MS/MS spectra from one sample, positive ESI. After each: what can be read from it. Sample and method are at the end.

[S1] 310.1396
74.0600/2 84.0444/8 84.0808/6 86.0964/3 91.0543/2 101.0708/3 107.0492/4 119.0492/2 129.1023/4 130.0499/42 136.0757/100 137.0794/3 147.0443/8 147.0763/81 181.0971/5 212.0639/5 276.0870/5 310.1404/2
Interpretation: [M+H]+ of C14H19N3O5; probably tyrosylglutamine, NC(=O)CCC(NC(=O)C(N)Cc1ccc(O)cc1)C(=O)O or a near isomer. Class: Carboxylic acids and derivatives. RT 1.4 min.
Chance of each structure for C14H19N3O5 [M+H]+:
  tyrosylglutamine, NC(=O)CCC(NC(=O)C(N)Cc1ccc(O)cc1)C(=O)O 0.77
  not listed 0.23
Assigned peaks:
  310.1404: C14H20N3O5+ precursor
  181.0971: C9H13N2O2+
  147.0763: C5H11N2O3+
  147.0443: C9H7O2+
  136.0757: C8H10NO+
  130.0499: C5H8NO3+
  129.1023: C6H13N2O+
  107.0492: C7H7O+
  84.0808: C5H10N+
  84.0444: C4H6NO+

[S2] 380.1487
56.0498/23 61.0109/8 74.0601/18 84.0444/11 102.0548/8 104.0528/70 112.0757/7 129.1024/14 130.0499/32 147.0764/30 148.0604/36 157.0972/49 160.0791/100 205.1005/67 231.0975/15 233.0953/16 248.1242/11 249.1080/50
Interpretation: Tentatively Met-Thr-Glu, CSCCC(N)C(=O)NC(C(=O)NC(CCC(=O)O)C(=O)O)C(C)O or a related isomer (C14H25N3O7S, [M+H]+). RT 1.5 min.
Chance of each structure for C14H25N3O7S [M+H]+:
  Met-Thr-Glu, CSCCC(N)C(=O)NC(C(=O)NC(CCC(=O)O)C(=O)O)C(C)O 0.28
  Thr-Met-Glu, CSCCC(NC(=O)C(N)C(C)O)C(=O)NC(CCC(=O)O)C(=O)O 0.03
  not listed 0.69
Assigned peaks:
  249.1080: C9H17N2O6+
  248.1242: C9H18N3O5+
  233.0953: C9H17N2O3S+
  231.0975: C9H15N2O5+
  205.1005: C8H17N2O2S+
  160.0791: C7H14NOS+
  157.0972: C7H13N2O2+
  148.0604: C5H10NO4+
  147.0764: C5H11N2O3+
  130.0499: C5H8NO3+
  129.1024: C6H13N2O+
  112.0757: C6H10NO+
  104.0528: C4H10NS+
  102.0548: C4H8NO2+
  84.0444: C4H6NO+
  74.0601: C3H8NO+
  61.0109: C2H5S+
  56.0498: C3H6N+

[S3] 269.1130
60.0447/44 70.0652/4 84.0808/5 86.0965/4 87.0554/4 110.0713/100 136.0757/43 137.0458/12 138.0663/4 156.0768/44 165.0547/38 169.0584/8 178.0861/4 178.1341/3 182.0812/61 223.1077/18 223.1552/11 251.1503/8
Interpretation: Tentatively Ser-Tyr, NC(CO)C(=O)NC(Cc1ccc(O)cc1)C(=O)O or a related isomer (C12H16N2O5, [M+H]+). Class: Carboxylic acids and derivatives. RT 1.5 min.
Chance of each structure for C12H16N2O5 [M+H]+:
  Ser-Tyr, NC(CO)C(=O)NC(Cc1ccc(O)cc1)C(=O)O 0.55
  not listed 0.45
Assigned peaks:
  223.1077: C11H15N2O3+
  182.0812: C9H12NO3+
  165.0547: C9H9O3+
  136.0757: C8H10NO+
  84.0808: C5H10N+
  60.0447: C2H6NO+

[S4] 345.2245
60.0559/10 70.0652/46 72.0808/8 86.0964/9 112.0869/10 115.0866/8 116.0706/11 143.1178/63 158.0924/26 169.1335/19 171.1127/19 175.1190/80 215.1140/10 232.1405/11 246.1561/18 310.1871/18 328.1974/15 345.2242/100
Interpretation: Tentatively Gly-Ile-Arg, CCC(C)C(NC(=O)CN)C(=O)NC(CCCN=C(N)N)C(=O)O or a related isomer (C14H28N6O4, [M+H]+). Class: Polypeptides. RT 1.6 min.
Assigned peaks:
  345.2242: C14H29N6O4+ precursor
  328.1974: C14H26N5O4+
  310.1871: C14H24N5O3+
  246.1561: C9H20N5O3+
  232.1405: C8H18N5O3+
  215.1140: C8H15N4O3+
  175.1190: C6H15N4O2+
  171.1127: C8H15N2O2+
  169.1335: C9H17N2O+
  158.0924: C6H12N3O2+
  143.1178: C7H15N2O+
  116.0706: C5H10NO2+
  115.0866: C5H11N2O+
  112.0869: C5H10N3+
  86.0964: C5H12N+
  72.0808: C4H10N+
  70.0652: C4H8N+

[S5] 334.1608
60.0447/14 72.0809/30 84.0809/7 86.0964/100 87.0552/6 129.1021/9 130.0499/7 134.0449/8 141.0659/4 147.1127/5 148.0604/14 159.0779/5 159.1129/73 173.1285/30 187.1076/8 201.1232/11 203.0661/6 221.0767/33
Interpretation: Ion C13H24N3O7+, likely [M+H]+ of C13H23N3O7; structure open. Class: Polypeptides. RT 1.6 min.
Chance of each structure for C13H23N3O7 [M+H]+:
  Ile-Ser-Asp, CCC(C)C(N)C(=O)NC(CO)C(=O)NC(CC(=O)O)C(=O)O 0.04
  Ile-Asp-Ser, CCC(C)C(N)C(=O)NC(CC(=O)O)C(=O)NC(CO)C(=O)O 0.03
  Leu-Ser-Asp, CC(C)CC(N)C(=O)NC(CO)C(=O)NC(CC(=O)O)C(=O)O 0.03
  not listed 0.90
Assigned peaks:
  221.0767: C7H13N2O6+
  203.0661: C7H11N2O5+
  201.1232: C9H17N2O3+
  187.1076: C8H15N2O3+
  173.1285: C8H17N2O2+
  159.1129: C7H15N2O2+
  148.0604: C5H10NO4+
  147.1127: C6H15N2O2+
  141.0659: C6H9N2O2+
  134.0449: C4H8NO4+
  130.0499: C5H8NO3+
  129.1021: C6H13N2O+
  87.0552: C3H7N2O+
  86.0964: C5H12N+
  84.0809: C5H10N+
  72.0809: C4H10N+
  60.0447: C2H6NO+

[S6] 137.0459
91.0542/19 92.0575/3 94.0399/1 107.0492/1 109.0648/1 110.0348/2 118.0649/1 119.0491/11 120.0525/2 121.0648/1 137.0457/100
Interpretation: Composition C5H5N4O+; not identified further. RT 1.6 min.

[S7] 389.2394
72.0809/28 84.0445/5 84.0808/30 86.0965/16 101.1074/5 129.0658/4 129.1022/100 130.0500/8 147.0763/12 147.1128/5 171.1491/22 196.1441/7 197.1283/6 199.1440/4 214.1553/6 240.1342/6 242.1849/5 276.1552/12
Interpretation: Ion C17H33N4O6+, likely [M+H]+ of C17H32N4O6; structure open. RT 1.6 min.
Chance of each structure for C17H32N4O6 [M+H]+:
  Lys-Glu-Ile, CCC(C)C(NC(=O)C(CCC(=O)O)NC(=O)C(N)CCCCN)C(=O)O 0.08
  Lys-Glu-Leu, CC(C)CC(NC(=O)C(CCC(=O)O)NC(=O)C(N)CCCCN)C(=O)O 0.08
  not listed 0.84
Assigned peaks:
  276.1552: C11H22N3O5+
  240.1342: C11H18N3O3+
  214.1553: C10H20N3O2+
  197.1283: C10H17N2O2+
  196.1441: C10H18N3O+
  171.1491: C9H19N2O+
  147.1128: C6H15N2O2+
  147.0763: C5H11N2O3+
  130.0500: C5H8NO3+
  129.1022: C6H13N2O+
  129.0658: C5H9N2O2+
  101.1074: C5H13N2+
  86.0965: C5H12N+
  84.0808: C5H10N+
  84.0445: C4H6NO+
  72.0809: C4H10N+

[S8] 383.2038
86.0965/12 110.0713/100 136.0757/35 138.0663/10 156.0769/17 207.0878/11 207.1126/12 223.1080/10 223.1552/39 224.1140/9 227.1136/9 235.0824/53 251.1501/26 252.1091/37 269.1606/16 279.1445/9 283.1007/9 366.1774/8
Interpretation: Tentatively CC(C)CC(NC(=O)C(CC(N)=O)NC(=O)C(N)Cc1cnc[nH]1)C(=O)O or a related isomer (C16H26N6O5, [M+H]+). Class: Polypeptides. RT 1.7 min.
Assigned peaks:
  366.1774: C16H24N5O5+
  279.1445: C13H19N4O3+
  269.1606: C12H21N4O3+
  252.1091: C10H14N5O3+
  251.1501: C12H19N4O2+
  235.0824: C10H11N4O3+
  227.1136: C9H15N4O3+
  224.1140: C9H14N5O2+
  223.1552: C11H19N4O+
  223.1080: C11H15N2O3+
  207.1126: C11H15N2O2+
  207.0878: C9H11N4O2+
  156.0769: C6H10N3O2+
  138.0663: C6H8N3O+
  136.0757: C8H10NO+
  110.0713: C5H8N3+
  86.0965: C5H12N+

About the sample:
Study organism: Mammalia
MS platform: Q Exactive
Method: LC-MS/MS, Q Exactive, DDA
Material: in vitro digested food
Extract: 50% methanol
Dataset: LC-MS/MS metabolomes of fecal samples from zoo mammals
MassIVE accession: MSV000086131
